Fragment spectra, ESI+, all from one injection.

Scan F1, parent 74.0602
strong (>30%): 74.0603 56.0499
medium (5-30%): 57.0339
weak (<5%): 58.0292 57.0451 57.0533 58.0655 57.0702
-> Ion C3H8NO+, likely [M+H]+ of C3H7NO; structure open. (p = 0.96). RT 5.0 min.
Structure candidates for C3H7NO [M+H]+, most likely first: Aminoacetone, CC(=O)CN, p=0.42; Acetone oxime, CC(C)=NO, p=0.06; N-Methylacetamide, CNC(C)=O, p=0.03; 3-Aminopropanal, NCCC=O, p=0.03; none of these, p=0.46
Peak assignments: m/z 56.0499 C3H6N+ loss of H2O; m/z 57.0339 C3H5O+ loss of NH3; m/z 58.0292 C2H4NO+ loss of CH4; m/z 74.0603 C3H8NO+ precursor

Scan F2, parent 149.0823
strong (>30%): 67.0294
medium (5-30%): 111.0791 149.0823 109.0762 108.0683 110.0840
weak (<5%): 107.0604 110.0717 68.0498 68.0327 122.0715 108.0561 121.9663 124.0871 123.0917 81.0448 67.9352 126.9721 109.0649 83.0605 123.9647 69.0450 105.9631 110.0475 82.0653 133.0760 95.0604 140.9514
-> Ion C7H9N4+, likely [M+H]+ of C7H8N4; structure open. (p = 0.78). RT 5.0 min.
Structure candidates for C7H8N4 [M+H]+, most likely first: (2,6-dimethylpyrimidin-4-yl)cyanamide, Cc1cc(NC#N)nc(C)n1, p=0.40; (4,6-Dimethylpyrimidin-2-yl)cyanamide, Cc1cc(C)nc(NC#N)n1, p=0.14; 5,7-dimethyl-[1,2,4]triazolo[1,5-a]pyrimidine, Cc1cc(C)n2ncnc2n1, p=0.10; none of these, p=0.36
Peak assignments: m/z 67.0294 C3H3N2+ loss of C4H6N2; m/z 68.0498 C4H6N+ loss of C3H3N3; m/z 107.0604 C6H7N2+ loss of CH2N2; m/z 109.0762 C6H9N2+ loss of CN2; m/z 110.0717 C5H8N3+ loss of C2HN; m/z 149.0823 C7H9N4+ precursor

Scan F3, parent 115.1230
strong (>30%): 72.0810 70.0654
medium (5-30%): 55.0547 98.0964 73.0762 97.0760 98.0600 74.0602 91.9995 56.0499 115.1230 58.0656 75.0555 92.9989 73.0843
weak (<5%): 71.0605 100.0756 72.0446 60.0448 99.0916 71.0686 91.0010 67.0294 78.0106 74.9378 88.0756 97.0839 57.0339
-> Ion C6H15N2+, likely [M+H]+ of C6H14N2; structure open. (p = 0.89). RT 5.0 min.
Peak assignments: m/z 55.0547 C4H7+ loss of C2H8N2; m/z 56.0499 C3H6N+ loss of C3H9N; m/z 58.0656 C3H8N+ loss of C3H7N; m/z 70.0654 C4H8N+ loss of C2H7N; m/z 71.0605 C3H7N2+ loss of C3H8; m/z 72.0810 C4H10N+ loss of C2H5N; m/z 73.0762 C3H9N2+ loss of C3H6; m/z 98.0964 C6H12N+ loss of NH3; m/z 115.1230 C6H15N2+ precursor

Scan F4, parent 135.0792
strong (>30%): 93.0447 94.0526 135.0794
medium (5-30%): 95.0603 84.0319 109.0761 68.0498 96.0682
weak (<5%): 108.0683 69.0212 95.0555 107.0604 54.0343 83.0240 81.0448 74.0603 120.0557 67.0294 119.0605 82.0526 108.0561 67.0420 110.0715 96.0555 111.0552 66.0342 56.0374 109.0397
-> By mass alone: 95.0603 C5H7N2+, 93.0447 C5H5N2+, 68.0498 C4H6N+. No formula scored well. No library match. RT 5.0 min.

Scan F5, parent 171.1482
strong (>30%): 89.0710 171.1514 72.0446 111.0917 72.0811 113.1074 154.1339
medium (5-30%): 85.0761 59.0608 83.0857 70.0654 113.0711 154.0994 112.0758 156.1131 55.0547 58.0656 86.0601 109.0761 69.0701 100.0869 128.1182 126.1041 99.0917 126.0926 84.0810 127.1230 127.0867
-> Mass differences fit C3H9N to 112.0758. By mass alone: 127.1230 C7H15N2+, 113.1074 C6H13N2+, 113.0711 C5H9N2O+, 111.0917 C6H11N2+, 99.0917 C5H11N2+, 89.0710 C3H9N2O+, 86.0601 C4H8NO+, 85.0761 C4H9N2+, 84.0810 C5H10N+, 83.0857 C6H11+, 72.0811 C4H10N+, 72.0446 C3H6NO+, 70.0654 C4H8N+, 69.0701 C5H9+, 59.0608 C2H7N2+, 58.0656 C3H8N+, 55.0547 C4H7+. Commonly read as 70.0654 (proline immonium), though other structures fit. Ranked ion formulas (unconfirmed): C9H19N2O+ (score 0.50, explains 83%). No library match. RT 5.1 min.

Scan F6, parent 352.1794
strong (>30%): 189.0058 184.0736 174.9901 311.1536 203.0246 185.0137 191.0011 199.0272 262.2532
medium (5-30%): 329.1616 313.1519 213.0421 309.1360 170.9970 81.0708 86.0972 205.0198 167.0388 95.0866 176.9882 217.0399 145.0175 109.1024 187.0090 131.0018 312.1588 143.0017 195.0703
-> Reads as metal adduct ion. This scan alone may not settle the call. (p = 0.75). RT 5.1 min.

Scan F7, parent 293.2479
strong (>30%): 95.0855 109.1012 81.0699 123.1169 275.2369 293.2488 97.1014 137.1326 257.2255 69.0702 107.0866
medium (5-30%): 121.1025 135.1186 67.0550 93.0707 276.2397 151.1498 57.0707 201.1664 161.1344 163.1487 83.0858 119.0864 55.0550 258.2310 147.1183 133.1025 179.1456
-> Tentative composition C19H33O2+. (p = 0.80). RT 5.1 min.
Peak assignments: m/z 55.0550 C4H7+; m/z 57.0707 C4H9+; m/z 67.0550 C5H7+; m/z 69.0702 C5H9+; m/z 81.0699 C6H9+; m/z 83.0858 C6H11+; m/z 93.0707 C7H9+; m/z 95.0855 C7H11+; m/z 97.1014 C7H13+; m/z 107.0866 C8H11+; m/z 109.1012 C8H13+; m/z 119.0864 C9H11+; m/z 123.1169 C9H15+; m/z 137.1326 C10H17+; m/z 163.1487 C12H19+; m/z 257.2255 C19H29+ loss of 2 H2O; m/z 275.2369 C19H31O+ loss of H2O; m/z 293.2488 C19H33O2+ precursor

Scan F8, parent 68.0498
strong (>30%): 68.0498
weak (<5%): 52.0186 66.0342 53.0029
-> Ion C4H6N+, likely [M+H]+ of C4H5N; structure open. RT 5.1 min.

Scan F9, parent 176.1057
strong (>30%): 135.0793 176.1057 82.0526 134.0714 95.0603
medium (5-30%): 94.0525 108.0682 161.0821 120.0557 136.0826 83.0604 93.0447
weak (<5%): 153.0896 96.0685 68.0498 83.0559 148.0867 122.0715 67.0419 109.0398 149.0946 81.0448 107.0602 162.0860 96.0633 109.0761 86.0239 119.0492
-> Tentative composition C11H14NO+. This scan alone may not settle the call. RT 5.1 min.

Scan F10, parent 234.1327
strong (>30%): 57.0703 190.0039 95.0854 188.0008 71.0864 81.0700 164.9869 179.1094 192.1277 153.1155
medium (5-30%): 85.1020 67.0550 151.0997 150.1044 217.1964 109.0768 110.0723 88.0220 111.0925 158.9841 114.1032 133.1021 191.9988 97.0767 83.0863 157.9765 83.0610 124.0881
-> By mass alone: 133.1021 C10H13+, 111.0925 C6H11N2+, 109.0768 C6H9N2+, 97.0767 C5H9N2+, 95.0854 C7H11+, 85.1020 C6H13+, 83.0863 C6H11+, 83.0610 C4H7N2+, 81.0700 C6H9+, 71.0864 C5H11+, 67.0550 C5H7+, 57.0703 C4H9+. No formula scored well. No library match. RT 5.1 min.

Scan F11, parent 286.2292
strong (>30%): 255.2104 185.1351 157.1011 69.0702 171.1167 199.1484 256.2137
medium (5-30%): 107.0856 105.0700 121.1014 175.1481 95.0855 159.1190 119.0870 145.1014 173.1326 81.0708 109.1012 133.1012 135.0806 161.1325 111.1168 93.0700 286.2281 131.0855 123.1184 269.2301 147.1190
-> By mass alone: 173.1326 C13H17+, 171.1167 C13H15+, 161.1325 C12H17+, 157.1011 C12H13+, 145.1014 C11H13+, 133.1012 C10H13+, 131.0855 C10H11+, 121.1014 C9H13+, 111.1168 C8H15+, 109.1012 C8H13+, 107.0856 C8H11+, 105.0700 C8H9+, 95.0855 C7H11+, 93.0700 C7H9+, 81.0708 C6H9+, 69.0702 C5H9+. No formula scored well. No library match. RT 5.1 min.

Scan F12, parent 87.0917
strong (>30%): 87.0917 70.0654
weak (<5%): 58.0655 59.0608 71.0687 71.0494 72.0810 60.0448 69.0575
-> Tentatively Piperazine, C1CNCCN1 (C4H10N2, [M+H]+). (p = 0.70). RT 5.1 min.
Structure candidates for C4H10N2 [M+H]+, most likely first: Piperazine, C1CNCCN1, p=0.70; pyrrolidin-3-amine, NC1CCNC1, p=0.04; none of these, p=0.26
Peak assignments: m/z 58.0655 C3H8N+ loss of CH3N; m/z 59.0608 C2H7N2+ loss of C2H4; m/z 70.0654 C4H8N+ loss of NH3; m/z 87.0917 C4H11N2+ precursor

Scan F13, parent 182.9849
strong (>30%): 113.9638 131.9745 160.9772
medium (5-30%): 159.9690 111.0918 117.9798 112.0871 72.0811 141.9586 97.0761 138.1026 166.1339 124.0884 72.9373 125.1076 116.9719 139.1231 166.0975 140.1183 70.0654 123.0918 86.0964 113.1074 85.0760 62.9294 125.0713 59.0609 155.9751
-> Reads as inorganic or metal-containing ion. (p = 0.80). RT 5.1 min.

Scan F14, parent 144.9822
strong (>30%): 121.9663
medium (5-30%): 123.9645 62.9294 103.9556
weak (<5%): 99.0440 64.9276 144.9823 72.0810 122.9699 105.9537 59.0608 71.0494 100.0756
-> Reads as inorganic or metal-containing ion. (p = 0.80). RT 5.2 min.

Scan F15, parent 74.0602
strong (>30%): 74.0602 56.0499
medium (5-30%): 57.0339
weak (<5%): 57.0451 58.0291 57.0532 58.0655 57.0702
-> Ion C3H8NO+, likely [M+H]+ of C3H7NO; structure open. (p = 0.96). RT 5.2 min.
Structure candidates for C3H7NO [M+H]+, most likely first: Aminoacetone, CC(=O)CN, p=0.24; Acetone oxime, CC(C)=NO, p=0.06; N-Methylacetamide, CNC(C)=O, p=0.03; 3-Aminopropanal, NCCC=O, p=0.03; none of these, p=0.64
Peak assignments: m/z 56.0499 C3H6N+ loss of H2O; m/z 57.0339 C3H5O+ loss of NH3; m/z 58.0291 C2H4NO+ loss of CH4; m/z 74.0602 C3H8NO+ precursor

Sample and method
Species: Mus musculus
Acquired on: Q-Exactive
Study design: Blood from the portal vein of male LDLR knockout mice on a high-fat diet was profiled by untargeted LC-MS. Mice were exposed to either air or intermittent hypoxia (IHH) for 4, 6 or 8 weeks.
Preparation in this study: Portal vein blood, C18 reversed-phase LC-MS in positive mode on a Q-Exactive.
Medium: high-fat diet
Genotype: LDLR knockout
Treatment: intermittent hypoxia (IHH)
Time: 4 weeks
Method: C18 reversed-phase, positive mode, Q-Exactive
Latitude and longitude as deposited: 32.84 N, 117.26 W
Material: portal vein blood
Dataset: Mouse Blood Metabolites
Keywords: Mouse, Blood
